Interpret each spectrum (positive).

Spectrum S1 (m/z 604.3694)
strong (>30%): 97.1013 [C7H13+] 109.1013 [C8H13+] 125.0962 [C8H13O+] 189.1123 [C9H17O4+] 227.1282 [C12H19O4+] 399.2389 [C21H35O7+]
medium (5-30%): 107.0857 [C8H11+] 153.0912 [C9H13O2+] 171.1015 [C9H15O3+] 381.2272 [C21H33O6+] 397.2209 [C21H33O7+] 415.2322 [C21H35O8+] 551.3241 569.3341 [C30H49O10+ (loss of H2O + NH3)]
Result: Best ion formula, uncertain: C30H54NO11+. tR 5.5 min.

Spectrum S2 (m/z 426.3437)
strong (>30%): 89.0598 [C4H9O2+] 133.0861 [C6H13O3+]
medium (5-30%): 85.1013 [C6H13+] 99.0444 [C5H7O2+] 125.0965 [C8H13O+] 177.1133 201.1962 283.1748 [C12H27O7+] 295.1564 310.0913 409.3147 [C21H45O7+ (loss of NH3)]
Result: [M+NH4]+ of C21H44O7; best candidate, uncertain: CCCCCCCCCOCCOCCOCCOCCOCCOCCO. Class: Organooxygen compounds. (p = 0.63). tR 5.5 min.
Candidates for C21H44O7 [M+NH4]+, with the chance of each: CCCCCCCCCOCCOCCOCCOCCOCCOCCO (63%); none of these (37%)

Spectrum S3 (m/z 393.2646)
strong (>30%): 393.2645 [C23H37O5+ (precursor)]
medium (5-30%): 81.0702 [C6H9+] 93.0697 [C7H9+] 95.0857 [C7H11+] 107.0854 [C8H11+] 109.1010 [C8H13+] 121.1012 [C9H13+] 123.0417 125.0958 [C8H13O+] 133.1013 [C10H13+] 147.1169 [C11H15+] 149.0964 [C10H13O+] 163.1122 [C11H15O+] 265.1425
Result: Best ion formula, uncertain: C23H37O5+. A better scan would help confirm this. (p = 0.85). tR 5.6 min.

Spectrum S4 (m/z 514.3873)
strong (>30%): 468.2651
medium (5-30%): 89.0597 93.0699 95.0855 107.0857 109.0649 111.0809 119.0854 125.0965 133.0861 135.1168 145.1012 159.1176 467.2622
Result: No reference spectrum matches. No confident formula. Small ions: 145.1012 C11H13+, 135.1168 C10H15+, 133.0861 C6H13O3+, 125.0965 C8H13O+, 119.0854 C9H11+, 111.0809 C7H11O+, 109.0649 C7H9O+, 107.0857 C8H11+, 95.0855 C7H11+, 93.0699 C7H9+, 89.0597 C4H9O2+. tR 5.6 min.

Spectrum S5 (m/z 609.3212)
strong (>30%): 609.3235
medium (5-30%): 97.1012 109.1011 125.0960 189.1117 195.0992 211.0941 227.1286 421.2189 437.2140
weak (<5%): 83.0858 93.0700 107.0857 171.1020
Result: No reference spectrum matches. No confident formula. Small ions: 171.1020 C9H15O3+, 125.0960 C8H13O+, 109.1011 C8H13+, 107.0857 C8H11+, 97.1012 C7H13+, 93.0700 C7H9+, 83.0858 C6H11+. tR 5.6 min.

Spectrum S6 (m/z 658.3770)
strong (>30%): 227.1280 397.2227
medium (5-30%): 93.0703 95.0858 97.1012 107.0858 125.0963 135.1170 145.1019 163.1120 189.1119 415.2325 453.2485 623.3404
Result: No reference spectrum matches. No confident formula. Losses from the precursor: H2O + NH3 to 623.3404. Small ions: 163.1120 C11H15O+, 135.1170 C10H15+, 125.0963 C8H13O+, 107.0858 C8H11+, 97.1012 C7H13+, 95.0858 C7H11+, 93.0703 C7H9+. tR 5.6 min.

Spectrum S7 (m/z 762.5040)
strong (>30%): 97.1013 [C7H13+] 125.0962 [C8H13O+] 189.1124 [C9H17O4+] 227.1281 [C12H19O4+] 397.2226 [C21H33O7+]
medium (5-30%): 81.0699 [C6H9+] 83.0858 [C6H11+] 107.0856 [C8H11+] 109.1013 [C8H13+] 171.1024 [C9H15O3+] 399.2375 [C21H35O7+] 415.2332 [C21H35O8+] 439.2698 [C24H39O7+] 569.3326
Result: Ion C39H72NO13+, likely [M+NH4]+ of C39H68O13; structure open. (p = 0.74). tR 5.6 min.

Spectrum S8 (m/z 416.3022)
strong (>30%): 121.0648 [C8H9O+] 149.0963 [C10H13O+]
medium (5-30%): 109.0649 [C7H9O+] 207.1385 [C13H19O2+]
weak (<5%): 91.0542 93.0700 107.0493 117.0911 119.0857 120.0888 121.1011 147.0803 165.0914 189.1275
Result: Best ion formula, uncertain: C22H42NO6+. (p = 0.67). tR 5.6 min.

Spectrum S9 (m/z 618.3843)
strong (>30%): 97.1011 [C7H13+] 125.0962 [C8H13O+] 189.1126 [C9H17O4+] 227.1277 [C12H19O4+] 397.2227 [C21H33O7+] 413.2537 [C22H37O7+] 583.3489 [C31H51O10+ (loss of H2O + NH3)]
medium (5-30%): 81.0701 [C6H9+] 83.0857 [C6H11+] 107.0857 [C8H11+] 123.1170 [C9H15+] 133.1013 [C10H13+] 187.1325 [C10H19O3+] 415.2318 [C21H35O8+]
Result: Best ion formula, uncertain: C31H56NO11+. tR 5.6 min.

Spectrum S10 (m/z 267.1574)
strong (>30%): 267.1571 [C13H24NaO4+ (precursor)]
medium (5-30%): 81.0701 [C6H9+] 93.0700 [C7H9+] 95.0492 [C6H7O+] 95.0856 [C7H11+] 105.0701 [C8H9+] 109.0649 [C7H9O+] 109.1013 [C8H13+] 121.1010 [C9H13+] 133.1008 [C10H13+] 147.1175 [C11H15+] 209.1169 239.2008 249.1846
Result: Composition C13H24NaO4+; not identified further. Class: Fatty Acyls. This ion alone may not settle the call. (p = 0.93). tR 5.7 min.

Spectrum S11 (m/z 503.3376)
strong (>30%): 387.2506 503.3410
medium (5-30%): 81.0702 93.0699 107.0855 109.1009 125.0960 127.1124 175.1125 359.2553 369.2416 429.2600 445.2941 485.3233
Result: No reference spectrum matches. No confident formula. Small ions: 127.1124 C8H15O+, 125.0960 C8H13O+, 109.1009 C8H13+, 107.0855 C8H11+, 93.0699 C7H9+, 81.0702 C6H9+. tR 5.7 min.

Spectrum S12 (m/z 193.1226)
strong (>30%): 193.1225 [C12H17O2+ (precursor)]
medium (5-30%): 93.0700 [C7H9+] 95.0493 [C6H7O+ (loss of C6H10O)] 95.0857 [C7H11+ (loss of C5H6O2)] 105.0701 [C8H9+ (loss of C4H8O2)] 107.0856 [C8H11+ (loss of C4H6O2)] 109.0650 [C7H9O+ (loss of C5H8O)] 119.0854 [C9H11+ (loss of C3H6O2)] 123.0440 [C7H7O2+ (loss of C5H10)] 133.1015 [C10H13+ (loss of C2H4O2)] 135.1169 [C10H15+ (loss of C2H2O2)] 175.1482
weak (<5%): 123.1170 [C9H15+ (loss of C3H2O2)] 137.0961 [C9H13O+ (loss of C3H4O)]
Result: Composition C12H17O2+; not identified further. (p = 1.00). tR 5.8 min.

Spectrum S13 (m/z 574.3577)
strong (>30%): 95.0856 [C7H11+] 97.1014 [C7H13+] 109.1014 [C8H13+] 125.0963 [C8H13O+] 189.1125 [C9H17O4+] 227.1281 [C12H19O4+] 385.2214 [C20H33O7+] 399.2388 [C21H35O7+] 539.3168
medium (5-30%): 81.0701 [C6H9+] 83.0858 [C6H11+] 107.0857 [C8H11+] 367.2123 [C20H31O6+] 369.2262 [C20H33O6+]
Result: Best ion formula, uncertain: C29H52NO10+. This ion alone may not settle the call. (p = 0.59). tR 5.8 min.

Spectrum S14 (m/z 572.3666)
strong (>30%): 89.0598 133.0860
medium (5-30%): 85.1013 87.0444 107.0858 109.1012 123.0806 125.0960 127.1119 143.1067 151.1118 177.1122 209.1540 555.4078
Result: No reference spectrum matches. No confident formula. Small ions: 151.1118 C10H15O+, 143.1067 C8H15O2+, 133.0860 C6H13O3+, 127.1119 C8H15O+, 125.0960 C8H13O+, 123.0806 C8H11O+, 109.1012 C8H13+, 107.0858 C8H11+, 89.0598 C4H9O2+, 87.0444 C4H7O2+, 85.1013 C6H13+. tR 5.8 min.

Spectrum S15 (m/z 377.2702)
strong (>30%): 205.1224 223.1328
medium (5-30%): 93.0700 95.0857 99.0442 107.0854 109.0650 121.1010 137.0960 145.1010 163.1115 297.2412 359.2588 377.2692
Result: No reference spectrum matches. Ranked ion formulas (unconfirmed): C23H37O4+ (score 0.84, explains 95%). Assuming C23H37O4+: assigned ions: 359.2588 C23H35O3+, 223.1328 C13H19O3+, 205.1224 C13H17O2+, 163.1115 C11H15O+, 145.1010 C11H13+, 137.0960 C9H13O+, 121.1010 C9H13+, 109.0650 C7H9O+, 107.0854 C8H11+, 99.0442 C5H7O2+, 95.0857 C7H11+, 93.0700 C7H9+. Losses from the precursor: H2O to 359.2588. tR 5.8 min.

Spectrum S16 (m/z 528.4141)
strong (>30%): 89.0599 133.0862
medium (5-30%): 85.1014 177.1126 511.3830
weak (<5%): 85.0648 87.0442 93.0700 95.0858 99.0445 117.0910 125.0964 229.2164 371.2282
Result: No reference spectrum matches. No confident formula. Small ions: 133.0862 C6H13O3+, 89.0599 C4H9O2+, 85.1014 C6H13+. tR 5.9 min.

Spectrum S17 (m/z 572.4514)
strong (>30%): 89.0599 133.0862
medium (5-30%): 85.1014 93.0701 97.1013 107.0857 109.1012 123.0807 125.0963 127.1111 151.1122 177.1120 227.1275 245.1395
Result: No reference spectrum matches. Ranked ion formulas (unconfirmed): C32H62NO7+ (score 0.65, explains 92%). Assuming C32H62NO7+: main product ions: 227.1275 C12H19O4+, 151.1122 C10H15O+, 127.1111 C8H15O+, 125.0963 C8H13O+, 123.0807 C8H11O+, 109.1012 C8H13+, 107.0857 C8H11+, 97.1013 C7H13+, 93.0701 C7H9+, 85.1014 C6H13+. tR 5.9 min.

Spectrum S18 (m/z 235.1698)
strong (>30%): 179.1067 [C11H15O2+ (loss of C4H8)] 235.1695 [C15H23O2+ (precursor)]
medium (5-30%): 81.0700 [C6H9+] 95.0856 [C7H11+] 119.0854 [C9H11+] 217.1956
weak (<5%): 91.0540 [C7H7+] 105.0696 [C8H9+] 109.1013 [C8H13+] 121.1010 [C9H13+] 133.1017 [C10H13+] 135.1172 [C10H15+] 147.1165 [C11H15+ (loss of C4H8O2)] 189.0449
Result: [M+H]+ of C15H22O2; best candidate, uncertain: 3,5-Ditert-butyl-4-hydroxybenzaldehyde, CC(C)(C)c1cc(C=O)cc(C(C)(C)C)c1O. (p = 0.66). tR 5.9 min.
Candidates for C15H22O2 [M+H]+, with the chance of each: 3,5-Ditert-butyl-4-hydroxybenzaldehyde, CC(C)(C)c1cc(C=O)cc(C(C)(C)C)c1O (66%); 3,5-Di-tert-butylsalicylaldehyde, CC(C)(C)c1cc(C=O)c(O)c(C(C)(C)C)c1 (7%); none of these (27%)

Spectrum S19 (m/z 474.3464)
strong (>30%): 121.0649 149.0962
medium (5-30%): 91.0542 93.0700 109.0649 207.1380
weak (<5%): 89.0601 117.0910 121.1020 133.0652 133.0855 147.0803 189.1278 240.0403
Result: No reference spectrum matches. No confident formula. Small ions: 149.0962 C10H13O+, 121.0649 C8H9O+, 109.0649 C7H9O+, 93.0700 C7H9+, 91.0542 C7H7+. tR 5.9 min.

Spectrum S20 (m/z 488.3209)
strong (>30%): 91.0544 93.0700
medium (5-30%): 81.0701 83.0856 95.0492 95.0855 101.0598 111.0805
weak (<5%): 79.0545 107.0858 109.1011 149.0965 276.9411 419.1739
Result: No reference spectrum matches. Ranked ion formulas (unconfirmed): C25H46NO8+ (score 0.21, explains 87%). Small ions: 111.0805 C7H11O+, 101.0598 C5H9O2+, 95.0855 C7H11+, 95.0492 C6H7O+, 93.0700 C7H9+, 91.0544 C7H7+, 83.0856 C6H11+, 81.0701 C6H9+. tR 5.9 min.

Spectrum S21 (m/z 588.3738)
strong (>30%): 97.1013 [C7H13+] 109.1013 [C8H13+] 125.0964 [C8H13O+] 189.1120 [C9H17O4+] 227.1282 [C12H19O4+] 381.2281 [C21H33O6+] 383.2441 [C21H35O6+] 399.2386 [C21H35O7+] 553.3387 [C30H49O9+ (loss of H2O + NH3)]
medium (5-30%): 81.0702 [C6H9+] 107.0852 [C8H11+] 111.0805 [C7H11O+] 155.1066 [C9H15O2+] 173.1173 [C9H17O3+]
Result: Best ion formula, uncertain: C30H54NO10+. tR 6.0 min.

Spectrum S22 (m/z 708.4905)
strong (>30%): 89.0599 [C4H9O2+] 133.0861 [C6H13O3+] 233.1900 [C16H25O+] 277.2168 [C18H29O2+]
medium (5-30%): 87.0444 [C4H7O2+] 121.0649 [C8H9O+] 135.0808 [C9H11O+] 147.0811 [C10H11O+] 149.0963 [C10H13O+] 165.0916 [C10H13O2+] 177.1117 [C8H17O4+] 177.1265 [C12H17O+] 691.4594 708.4935 [C36H70NO12+ (precursor)]
Result: [M+NH4]+ of C36H66O12; best candidate, uncertain: Octoxynol-11, CC(C)(C)CC(C)(C)c1ccc(OCCOCCOCCOCCOCCOCCOCCOCCOCCOCCOCCO)cc1. (p = 0.57). tR 6.0 min.
Candidates for C36H66O12 [M+NH4]+, with the chance of each: Octoxynol-11, CC(C)(C)CC(C)(C)c1ccc(OCCOCCOCCOCCOCCOCCOCCOCCOCCOCCOCCO)cc1 (57%); CCCCCCCCc1ccc(OCCOCCOCCOCCOCCOCCOCCOCCOCCOCCOCCO)cc1 (8%); none of these (35%)

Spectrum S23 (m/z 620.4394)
strong (>30%): 89.0599 [C4H9O2+] 121.0648 [C8H9O+] 133.0859 [C6H13O3+] 233.1903 [C16H25O+] 277.2167 [C18H29O2+]
medium (5-30%): 87.0442 [C4H7O2+] 147.0804 [C10H11O+] 163.1121 [C11H15O+] 165.0912 [C10H13O2+] 177.1122 [C8H17O4+] 321.2429 [C20H33O3+] 491.2869 [C24H43O10+] 603.4102 [C32H59O10+ (loss of NH3)] 620.4318 [C32H62NO10+ (precursor)]
Result: [M+NH4]+ of C32H58O10; best candidate, uncertain: Igepal CA, CC(C)(C)CC(C)(C)c1ccc(OCCOCCOCCOCCOCCOCCOCCOCCOCCO)cc1. Class: Benzene and substituted derivatives. (p = 0.55). tR 6.0 min.
Candidates for C32H58O10 [M+NH4]+, with the chance of each: Igepal CA, CC(C)(C)CC(C)(C)c1ccc(OCCOCCOCCOCCOCCOCCOCCOCCOCCO)cc1 (55%); CCCCCCCCc1ccc(OCCOCCOCCOCCOCCOCCOCCOCCOCCO)cc1 (13%); none of these (32%)

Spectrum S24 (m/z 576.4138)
strong (>30%): 89.0599 [C4H9O2+] 121.0648 [C8H9O+] 133.0859 [C6H13O3+] 233.1896 [C16H25O+] 277.2158 [C18H29O2+]
medium (5-30%): 87.0442 [C4H7O2+] 125.0965 [C8H13O+] 147.0805 [C10H11O+] 165.0913 [C10H13O2+] 177.1122 [C8H17O4+] 227.1292 321.2423 447.2601 [C22H39O9+] 559.3840 [C30H55O9+ (loss of NH3)]
Result: Tentatively CCCCCCCCc1ccc(OCCOCCOCCOCCOCCOCCOCCOCCO)cc1 or a related isomer (C30H54O9, [M+NH4]+). Class: Benzene and substituted derivatives. (p = 0.52). tR 6.0 min.
Candidates for C30H54O9 [M+NH4]+, with the chance of each: Anapoe-X-114, CC(C)(C)CC(C)(C)c1ccc(OCCOCCOCCOCCOCCOCCOCCOCCO)cc1 (30%); CCCCCCCCc1ccc(OCCOCCOCCOCCOCCOCCOCCOCCO)cc1 (11%); none of these (59%)

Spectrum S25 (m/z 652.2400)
strong (>30%): 149.0236 [C8H5O3+] 235.0968 [C13H15O4+]
medium (5-30%): 199.0755 [C13H11O2+] 401.1233 [C21H21O8+] 469.1860 [C26H29O8+] 617.2032 [C34H33O11+ (loss of H2O + NH3)]
weak (<5%): 167.0337 217.0855 219.1011 269.0424 297.0398 [C16H9O6+] 384.3976 385.1307 433.1640
Result: Ion C34H38NO12+, likely [M+NH4]+ of C34H34O12; structure open. (p = 0.86). tR 6.0 min.

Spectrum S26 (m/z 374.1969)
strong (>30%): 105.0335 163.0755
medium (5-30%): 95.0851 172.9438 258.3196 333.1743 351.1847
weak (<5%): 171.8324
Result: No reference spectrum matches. Ranked ion formulas (unconfirmed): C21H28NO5+ (score 0.48, explains 55%). Small ions: 95.0851 C7H11+. tR 6.1 min.

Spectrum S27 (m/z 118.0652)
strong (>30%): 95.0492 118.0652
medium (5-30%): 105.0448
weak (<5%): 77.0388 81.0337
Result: Best ion formula, uncertain: C8H8N+. tR 6.1 min.

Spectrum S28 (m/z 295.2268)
strong (>30%): 79.0545 [C6H7+] 81.0337 [C5H5O+] 81.0701 [C6H9+] 93.0700 [C7H9+] 95.0492 [C6H7O+] 107.0856 [C8H11+] 109.1012 [C8H13+] 133.1013 [C10H13+] 151.1119 [C10H15O+] 277.2164 [C18H29O2+ (loss of H2O)]
medium (5-30%): 91.0543 [C7H7+] 95.0855 [C7H11+] 105.0700 [C8H9+] 161.1328 [C12H17+]
Result: Ion C18H31O3+, likely [M+H]+ of C18H30O3; structure open. Class: Fatty Acyls. (p = 0.97). tR 6.1 min.

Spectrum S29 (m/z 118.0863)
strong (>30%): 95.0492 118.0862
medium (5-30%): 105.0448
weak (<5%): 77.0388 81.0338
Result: Best ion formula, uncertain: C5H12NO2+. tR 6.1 min.

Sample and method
Species named by the depositors: Homo sapiens
Mass spectrometer: Q Exactive
Extract: ethanol
Material: surface swab
Setting: house
Study: Homechem LCMS data
